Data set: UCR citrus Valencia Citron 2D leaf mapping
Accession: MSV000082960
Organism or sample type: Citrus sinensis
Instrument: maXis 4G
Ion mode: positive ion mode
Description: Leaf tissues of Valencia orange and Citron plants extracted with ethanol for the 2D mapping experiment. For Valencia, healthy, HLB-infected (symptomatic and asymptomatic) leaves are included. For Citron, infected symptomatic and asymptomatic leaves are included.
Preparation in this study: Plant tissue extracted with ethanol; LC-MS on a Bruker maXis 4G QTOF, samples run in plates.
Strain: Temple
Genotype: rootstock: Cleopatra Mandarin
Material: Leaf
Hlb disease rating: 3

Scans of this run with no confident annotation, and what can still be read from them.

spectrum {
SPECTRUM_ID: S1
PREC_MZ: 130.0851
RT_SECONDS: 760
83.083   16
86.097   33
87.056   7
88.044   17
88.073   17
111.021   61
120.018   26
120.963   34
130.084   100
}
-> Tentative composition C6H12NO2+. A better scan would help confirm this.

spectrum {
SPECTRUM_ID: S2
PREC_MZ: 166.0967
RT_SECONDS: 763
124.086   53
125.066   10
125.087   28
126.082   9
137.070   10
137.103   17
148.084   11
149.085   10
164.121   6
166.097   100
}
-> Tentative composition C8H12N3O+. A better scan would help confirm this.

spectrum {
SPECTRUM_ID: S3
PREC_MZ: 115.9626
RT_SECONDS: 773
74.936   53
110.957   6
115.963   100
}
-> Likely inorganic or metal-containing ion. A better scan would help confirm this. Estimated probability 0.77.

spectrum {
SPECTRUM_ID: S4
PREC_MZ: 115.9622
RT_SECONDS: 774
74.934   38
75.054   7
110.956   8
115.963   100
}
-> Likely inorganic or metal-containing ion. A better scan would help confirm this. Estimated probability 0.76.

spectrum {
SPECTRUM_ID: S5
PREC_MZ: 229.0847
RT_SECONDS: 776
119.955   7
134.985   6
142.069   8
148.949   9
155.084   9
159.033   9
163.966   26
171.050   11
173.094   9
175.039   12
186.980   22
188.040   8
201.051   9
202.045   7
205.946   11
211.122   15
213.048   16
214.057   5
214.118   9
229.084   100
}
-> Ion formula C14H13O3+; adduct and structure open. A better scan would help confirm this.

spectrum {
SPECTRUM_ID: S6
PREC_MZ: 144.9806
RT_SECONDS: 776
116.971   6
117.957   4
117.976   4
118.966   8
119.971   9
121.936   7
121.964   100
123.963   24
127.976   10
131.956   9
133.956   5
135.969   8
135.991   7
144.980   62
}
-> Likely inorganic or metal-containing ion. Estimated probability 0.80.

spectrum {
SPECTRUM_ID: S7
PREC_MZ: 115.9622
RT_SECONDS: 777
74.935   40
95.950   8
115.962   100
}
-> Likely inorganic or metal-containing ion. A better scan would help confirm this. Estimated probability 0.77.

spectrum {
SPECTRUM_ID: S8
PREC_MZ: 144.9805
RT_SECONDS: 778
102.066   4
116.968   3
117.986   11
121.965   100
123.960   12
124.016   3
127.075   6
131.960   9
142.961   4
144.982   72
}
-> Likely inorganic or metal-containing ion. Estimated probability 0.80.

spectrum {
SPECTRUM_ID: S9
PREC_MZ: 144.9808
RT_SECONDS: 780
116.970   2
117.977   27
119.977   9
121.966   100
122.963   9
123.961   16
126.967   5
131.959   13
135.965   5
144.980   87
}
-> Likely inorganic or metal-containing ion. Estimated probability 0.80.

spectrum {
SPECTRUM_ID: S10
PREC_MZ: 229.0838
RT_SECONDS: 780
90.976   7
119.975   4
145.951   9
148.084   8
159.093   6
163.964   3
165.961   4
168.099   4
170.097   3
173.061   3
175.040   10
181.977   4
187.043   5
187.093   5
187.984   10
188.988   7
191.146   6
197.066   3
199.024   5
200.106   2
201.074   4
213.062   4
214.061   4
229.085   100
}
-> Ion formula C14H13O3+; adduct and structure open. A better scan would help confirm this.

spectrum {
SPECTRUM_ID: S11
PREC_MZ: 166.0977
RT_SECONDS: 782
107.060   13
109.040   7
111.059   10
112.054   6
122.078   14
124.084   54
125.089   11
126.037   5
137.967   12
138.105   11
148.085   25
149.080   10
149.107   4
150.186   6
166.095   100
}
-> Tentative composition C8H12N3O+. A better scan would help confirm this.

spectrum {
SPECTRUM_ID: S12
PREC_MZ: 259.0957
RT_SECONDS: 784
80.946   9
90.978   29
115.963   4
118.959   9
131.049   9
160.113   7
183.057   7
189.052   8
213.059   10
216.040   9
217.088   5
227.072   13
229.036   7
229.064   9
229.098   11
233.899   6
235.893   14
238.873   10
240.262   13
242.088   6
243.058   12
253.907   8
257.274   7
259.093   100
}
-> Ion formula C15H15O4+; adduct and structure open. A better scan would help confirm this.

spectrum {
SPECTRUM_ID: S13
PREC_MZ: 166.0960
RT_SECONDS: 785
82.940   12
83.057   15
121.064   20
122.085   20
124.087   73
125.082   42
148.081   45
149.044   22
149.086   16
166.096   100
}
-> Likely formula C8H11N3O ([M+H]+, ion C8H12N3O+).

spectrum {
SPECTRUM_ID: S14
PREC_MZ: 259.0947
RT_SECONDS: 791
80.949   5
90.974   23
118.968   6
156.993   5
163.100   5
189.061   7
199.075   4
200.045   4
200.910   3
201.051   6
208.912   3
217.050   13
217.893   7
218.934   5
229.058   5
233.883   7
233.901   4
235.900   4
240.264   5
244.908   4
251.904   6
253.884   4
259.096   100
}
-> Ion formula C15H15O4+; adduct and structure open. A better scan would help confirm this.

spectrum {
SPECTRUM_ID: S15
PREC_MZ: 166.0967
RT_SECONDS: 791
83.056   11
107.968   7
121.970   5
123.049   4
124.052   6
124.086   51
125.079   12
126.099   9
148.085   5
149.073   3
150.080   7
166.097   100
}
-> Ion formula C8H12N3O+; adduct and structure open. A better scan would help confirm this.

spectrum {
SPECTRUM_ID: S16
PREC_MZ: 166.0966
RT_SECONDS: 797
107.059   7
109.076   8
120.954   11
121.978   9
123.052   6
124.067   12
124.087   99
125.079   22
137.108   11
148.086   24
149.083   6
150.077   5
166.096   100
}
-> Likely formula C8H11N3O ([M+H]+, ion C8H12N3O+). A better scan would help confirm this. Estimated probability 0.87.
Chance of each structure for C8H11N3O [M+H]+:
- N-(4,6-dimethylpyrimidin-2-yl)acetamide, CC(=O)Nc1nc(C)cc(C)n1: 31%
- N-(2,4-diaminophenyl)acetamide, CC(=O)Nc1ccc(N)cc1N: 4%
- not listed: 65%
Fragment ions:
- m/z 166.096 C8H12N3O+ (precursor)
- m/z 148.086 C8H10N3+ (H2O lost)
- m/z 124.087 C6H10N3+ (C2H2O lost)
- m/z 109.076 C6H9N2+ (C2H3NO lost)
- m/z 107.059 C6H7N2+ (C2H5NO lost)
